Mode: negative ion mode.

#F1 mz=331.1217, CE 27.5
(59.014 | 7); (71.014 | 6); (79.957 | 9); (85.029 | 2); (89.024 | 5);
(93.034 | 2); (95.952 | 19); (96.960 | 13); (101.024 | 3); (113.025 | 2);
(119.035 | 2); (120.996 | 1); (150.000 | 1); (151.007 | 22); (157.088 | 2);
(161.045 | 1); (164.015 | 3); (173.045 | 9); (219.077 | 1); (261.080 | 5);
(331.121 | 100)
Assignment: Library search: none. Formula candidates: C15H23O6S- (80% of fragment height). Small ions: 157.088 C8H13O3-, 113.025 C5H5O3-, 101.024 C4H5O3-, 93.034 C6H5O-, 89.024 C3H5O3-, 85.029 C4H5O2-, 71.014 C3H3O2-, 59.014 C2H3O2-. Often a marker: 89.024 (lactate); isomers are possible.

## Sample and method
Study organism: Calystegia hederacea
Acquired on: Q Exactive
Study: Reference metabolome of Calystegia hederacea, several tissues, redundant spectra removed
